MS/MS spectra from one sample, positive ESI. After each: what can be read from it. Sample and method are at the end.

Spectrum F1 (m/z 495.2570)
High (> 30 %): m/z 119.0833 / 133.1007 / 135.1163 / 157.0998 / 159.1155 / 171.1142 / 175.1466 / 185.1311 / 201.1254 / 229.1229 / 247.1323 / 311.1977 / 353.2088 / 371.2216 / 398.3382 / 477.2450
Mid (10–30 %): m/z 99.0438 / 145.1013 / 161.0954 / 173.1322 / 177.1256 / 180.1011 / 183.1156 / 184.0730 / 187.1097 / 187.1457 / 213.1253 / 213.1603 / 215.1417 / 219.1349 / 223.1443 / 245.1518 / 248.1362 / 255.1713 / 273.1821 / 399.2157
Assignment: Losses from the precursor: H2O to 477.2450. Fragments with one fitting formula: 145.1013 C11H13+. tR 5.1 min.

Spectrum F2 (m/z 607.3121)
High (> 30 %): m/z 359.1589 [C14H23N4O7+]
Mid (10–30 %): m/z 180.1029 [C10H14NO2+] / 358.1537 [C19H22N2O5+•] / 360.1624 / 464.2167 / 465.2240 / 482.2302 [C26H32N3O6+]
Low (≤ 10 %): m/z 120.0796 / 129.1005 / 166.0889 / 201.1191 / 213.1551 / 215.1327 / 217.0813 / 271.1317 / 283.1500 / 299.1435 [C22H19O+] / 303.1682 [C12H23N4O5+] / 330.1552 [C15H24NO7+] / 331.1667 [C18H23N2O4+] / 341.1425 / 343.1682 / 348.2052 / 349.2164 / 357.1418 / 361.1699 / 406.2078 / 421.2354 [C22H33N2O6+] / 454.2326 / 466.2289 / 467.2397 / 475.2422 / 483.2288 [C30H31N2O4+] / 484.2392 / 589.3046 [C33H41N4O6+ (loss of H2O)] / 590.3051
Assignment: Ion C33H43N4O7+, likely [M+H]+ of C33H42N4O7; structure open. Class: Tetrapyrroles and derivatives. tR 5.0 min.

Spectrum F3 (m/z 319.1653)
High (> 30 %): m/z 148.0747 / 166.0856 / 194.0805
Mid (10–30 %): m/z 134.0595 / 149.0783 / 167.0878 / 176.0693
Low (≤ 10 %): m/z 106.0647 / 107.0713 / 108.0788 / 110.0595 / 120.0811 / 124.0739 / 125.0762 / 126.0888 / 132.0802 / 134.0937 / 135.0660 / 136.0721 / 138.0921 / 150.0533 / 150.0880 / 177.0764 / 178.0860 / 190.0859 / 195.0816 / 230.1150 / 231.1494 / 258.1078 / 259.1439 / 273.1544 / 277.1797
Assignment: Ion formula probably C17H23N2O4+. This scan alone may not settle the call. tR 4.8 min.

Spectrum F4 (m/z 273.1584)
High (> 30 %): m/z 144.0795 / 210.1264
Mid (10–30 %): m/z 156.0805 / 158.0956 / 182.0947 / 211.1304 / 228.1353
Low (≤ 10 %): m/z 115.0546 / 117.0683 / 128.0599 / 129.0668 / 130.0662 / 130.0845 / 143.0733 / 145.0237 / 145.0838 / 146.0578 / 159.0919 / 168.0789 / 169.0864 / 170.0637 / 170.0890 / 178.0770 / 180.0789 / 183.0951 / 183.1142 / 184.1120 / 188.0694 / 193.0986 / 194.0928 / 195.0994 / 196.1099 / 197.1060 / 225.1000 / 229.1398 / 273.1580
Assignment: Losses from the precursor: CH3NO to 228.1353, C3H9NO2 to 182.0947. tR 5.0 min.

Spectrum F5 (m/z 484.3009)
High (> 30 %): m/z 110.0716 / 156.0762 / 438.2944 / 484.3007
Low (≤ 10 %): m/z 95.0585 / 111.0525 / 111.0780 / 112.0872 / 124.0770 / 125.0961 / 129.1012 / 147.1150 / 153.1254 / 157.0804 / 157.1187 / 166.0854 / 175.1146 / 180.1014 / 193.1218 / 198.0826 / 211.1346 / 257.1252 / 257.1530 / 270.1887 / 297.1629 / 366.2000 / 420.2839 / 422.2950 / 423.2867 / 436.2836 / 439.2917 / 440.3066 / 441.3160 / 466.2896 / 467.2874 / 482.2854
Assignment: Losses from the precursor: H2O to 466.2896, CH2O2 to 438.2944, CH2O2 + H2O to 420.2839. Fragments with one fitting formula: 124.0770 C7H10NO+, 112.0872 C5H10N3+, 110.0716 C5H8N3+. tR 4.8 min.

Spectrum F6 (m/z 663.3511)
High (> 30 %): m/z 302.1498
Mid (10–30 %): m/z 136.0771 [C8H10NO+] / 159.0872 / 171.1507 [C9H19N2O+] / 180.1010 [C8H12N4O+•] / 199.1440 [C10H19N2O2+] / 205.1000 / 233.1265 / 261.1250 [C14H17N2O3+] / 303.1566 / 465.2211 [C21H31N5O7+•]
Low (≤ 10 %): m/z 131.0812 [C5H11N2O2+] / 173.1248 / 175.1247 / 186.0729 [C3H12N3O6+] / 187.0710 / 197.1006 / 197.1230 / 204.0855 / 211.1140 / 214.0971 / 218.1523 / 223.1368 / 229.1250 / 243.1397 [C16H19O2+] / 244.0957 / 272.1718 [C11H22N5O3+] / 276.1323 [C9H18N5O5+] / 291.1709 [C16H23N2O3+] / 299.1333 [C7H19N6O7+] / 304.1598 / 345.1699 / 394.1990 [C19H28N3O6+] / 414.1274 / 420.2500 [C22H34N3O5+] / 466.2202
Assignment: Ion formula probably C35H47N6O7+. This scan alone may not settle the call. tR 4.7 min.
Possible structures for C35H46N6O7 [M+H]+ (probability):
Tynorphin, CC(C)C(N)C(=O)NC(C(=O)NC(Cc1ccc(O)cc1)C(=O)N1CCCC1C(=O)NC(Cc1c[nH]c2ccccc12)C(=O)O)C(C)C, p=22%
other, p=78%

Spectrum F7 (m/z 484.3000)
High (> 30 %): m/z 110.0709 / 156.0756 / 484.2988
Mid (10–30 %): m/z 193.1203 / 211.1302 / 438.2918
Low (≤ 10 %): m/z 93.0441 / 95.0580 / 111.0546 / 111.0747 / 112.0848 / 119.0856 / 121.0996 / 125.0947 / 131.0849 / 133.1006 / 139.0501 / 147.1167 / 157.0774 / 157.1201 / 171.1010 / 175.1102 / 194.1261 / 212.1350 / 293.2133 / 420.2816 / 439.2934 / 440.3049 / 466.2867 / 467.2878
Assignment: Losses from the precursor: CH2O2 to 438.2918. Fragments with one fitting formula: 110.0709 C5H8N3+. tR 5.1 min.

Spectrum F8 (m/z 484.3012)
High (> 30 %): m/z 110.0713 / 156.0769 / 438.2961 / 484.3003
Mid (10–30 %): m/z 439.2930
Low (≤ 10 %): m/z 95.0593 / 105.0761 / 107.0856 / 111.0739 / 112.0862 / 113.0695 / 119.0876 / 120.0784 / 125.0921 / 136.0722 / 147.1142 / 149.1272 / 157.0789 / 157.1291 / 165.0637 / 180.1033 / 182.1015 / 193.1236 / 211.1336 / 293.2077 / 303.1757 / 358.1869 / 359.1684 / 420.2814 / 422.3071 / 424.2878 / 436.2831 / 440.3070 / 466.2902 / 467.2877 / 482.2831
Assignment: Formula candidates: C19H42N5O9+ (76% of fragment height); C28H42N3O2S+ (72% of fragment height). Losses from the precursor: H2O to 466.2902, CH2O2 to 438.2961. Fragments with one fitting formula: 156.0769 C6H10N3O2+, 110.0713 C5H8N3+, 107.0856 C8H11+. tR 4.8 min.

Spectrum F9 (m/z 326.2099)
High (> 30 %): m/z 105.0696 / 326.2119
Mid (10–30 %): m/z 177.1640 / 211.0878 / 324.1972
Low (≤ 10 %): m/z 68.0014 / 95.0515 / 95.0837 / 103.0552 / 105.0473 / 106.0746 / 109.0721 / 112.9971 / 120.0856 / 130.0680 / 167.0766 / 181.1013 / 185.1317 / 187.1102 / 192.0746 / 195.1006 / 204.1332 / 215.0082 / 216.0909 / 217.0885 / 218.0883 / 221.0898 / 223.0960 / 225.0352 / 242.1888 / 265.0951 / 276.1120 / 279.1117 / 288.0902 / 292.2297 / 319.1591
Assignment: Fragments with one fitting formula: 105.0696 C8H9+, 103.0552 C8H7+. tR 5.2 min.

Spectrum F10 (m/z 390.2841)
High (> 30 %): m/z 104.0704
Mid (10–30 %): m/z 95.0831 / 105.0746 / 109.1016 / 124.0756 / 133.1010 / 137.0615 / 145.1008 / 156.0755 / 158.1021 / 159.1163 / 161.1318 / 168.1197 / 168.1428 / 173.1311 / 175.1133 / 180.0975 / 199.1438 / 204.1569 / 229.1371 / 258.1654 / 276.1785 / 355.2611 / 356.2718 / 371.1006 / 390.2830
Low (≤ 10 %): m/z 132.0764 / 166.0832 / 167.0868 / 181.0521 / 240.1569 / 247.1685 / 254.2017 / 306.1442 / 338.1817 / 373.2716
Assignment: Fragments with one fitting formula: 133.1010 C10H13+, 109.1016 C8H13+, 104.0704 C4H10NO2+. tR 5.3 min.

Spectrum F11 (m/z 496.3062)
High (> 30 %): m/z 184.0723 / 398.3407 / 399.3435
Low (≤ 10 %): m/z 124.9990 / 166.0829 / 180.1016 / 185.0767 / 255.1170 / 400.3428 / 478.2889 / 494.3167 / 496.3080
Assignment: The ion is C23H47NO8P+. This scan alone may not settle the call. Much of the strong signal is not assigned to this ion. tR 5.3 min.

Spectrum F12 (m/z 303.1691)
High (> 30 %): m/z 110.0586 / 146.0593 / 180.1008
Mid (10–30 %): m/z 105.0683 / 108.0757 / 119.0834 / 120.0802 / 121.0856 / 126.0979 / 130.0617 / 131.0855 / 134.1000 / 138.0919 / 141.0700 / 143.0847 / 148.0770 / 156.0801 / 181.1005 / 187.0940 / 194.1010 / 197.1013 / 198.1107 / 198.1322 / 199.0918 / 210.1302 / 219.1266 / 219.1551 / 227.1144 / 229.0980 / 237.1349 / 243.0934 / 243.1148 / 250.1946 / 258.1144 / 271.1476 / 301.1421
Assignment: Fragments with one fitting formula: 141.0700 C11H9+, 138.0919 C8H12NO+, 131.0855 C10H11+, 121.0856 C5H13O3+. tR 5.0 min.

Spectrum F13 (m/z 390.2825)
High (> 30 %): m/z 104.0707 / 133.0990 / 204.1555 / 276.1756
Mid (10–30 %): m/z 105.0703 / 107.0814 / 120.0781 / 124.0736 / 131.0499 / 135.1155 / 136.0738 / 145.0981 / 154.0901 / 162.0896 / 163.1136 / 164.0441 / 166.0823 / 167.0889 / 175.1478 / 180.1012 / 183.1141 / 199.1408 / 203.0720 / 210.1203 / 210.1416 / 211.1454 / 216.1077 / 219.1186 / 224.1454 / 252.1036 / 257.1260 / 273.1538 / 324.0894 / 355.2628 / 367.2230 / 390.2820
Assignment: Fragments with one fitting formula: 107.0814 C3H11N2O2+, 105.0703 C8H9+, 104.0707 C4H10NO2+. tR 5.3 min.

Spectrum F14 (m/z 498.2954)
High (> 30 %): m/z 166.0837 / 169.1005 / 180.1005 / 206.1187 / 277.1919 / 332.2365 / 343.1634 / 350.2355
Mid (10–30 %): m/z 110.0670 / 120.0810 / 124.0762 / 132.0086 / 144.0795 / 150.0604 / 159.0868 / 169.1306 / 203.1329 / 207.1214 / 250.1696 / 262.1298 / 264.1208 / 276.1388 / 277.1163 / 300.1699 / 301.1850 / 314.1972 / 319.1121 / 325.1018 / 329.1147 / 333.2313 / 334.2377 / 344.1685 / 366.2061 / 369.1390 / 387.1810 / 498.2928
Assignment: Fragments with one fitting formula: 120.0810 C8H10N+. tR 4.9 min.

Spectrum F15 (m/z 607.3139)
High (> 30 %): m/z 359.1593 [C14H23N4O7+]
Mid (10–30 %): m/z 180.1002 / 331.1664 [C18H23N2O4+] / 358.1542 [C19H22N2O5+•] / 360.1636 / 464.2142 / 465.2246 / 466.2369 / 482.2288 [C26H32N3O6+]
Low (≤ 10 %): m/z 120.0789 / 129.1002 / 136.0723 [C3H10N3O3+] / 197.1287 [C10H17N2O2+] / 201.1236 [C9H17N2O3+] / 215.1397 [C10H19N2O3+] / 227.1804 [C17H23+] / 228.1314 / 258.1064 / 283.1298 [C13H19N2O5+] / 286.1377 / 299.1353 [C12H19N4O5+] / 301.1499 / 330.1555 [C15H24NO7+] / 336.1271 / 343.1639 / 344.1735 [C16H26NO7+] / 357.1428 [C14H21N4O7+] / 361.1700 / 367.1168 / 385.0971 / 406.2084 / 413.1165 / 483.2318 / 484.2290 / 589.2996 / 605.3062
Assignment: Ion C33H43N4O7+, likely [M+H]+ of C33H42N4O7; structure open. Class: Tetrapyrroles and derivatives. tR 5.0 min.

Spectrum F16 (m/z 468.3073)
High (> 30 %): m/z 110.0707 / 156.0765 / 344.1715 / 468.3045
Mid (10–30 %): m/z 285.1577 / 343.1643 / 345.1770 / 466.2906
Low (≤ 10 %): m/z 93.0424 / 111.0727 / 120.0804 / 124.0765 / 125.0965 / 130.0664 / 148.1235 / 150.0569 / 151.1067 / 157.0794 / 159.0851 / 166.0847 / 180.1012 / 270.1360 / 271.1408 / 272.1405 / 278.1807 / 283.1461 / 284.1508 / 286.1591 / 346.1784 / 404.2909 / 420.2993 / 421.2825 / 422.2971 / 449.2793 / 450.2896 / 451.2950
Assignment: Ion formula probably C24H42N3O6+. This scan alone may not settle the call. tR 5.0 min.

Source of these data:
The study covers: Homo sapiens, Rattus norvegicus
Instrument: maXis
Preparation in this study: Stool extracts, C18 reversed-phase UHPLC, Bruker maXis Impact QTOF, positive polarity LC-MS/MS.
Run details: material: stool; method: C18 RP-UHPLC, positive mode, Bruker maXis Impact
Data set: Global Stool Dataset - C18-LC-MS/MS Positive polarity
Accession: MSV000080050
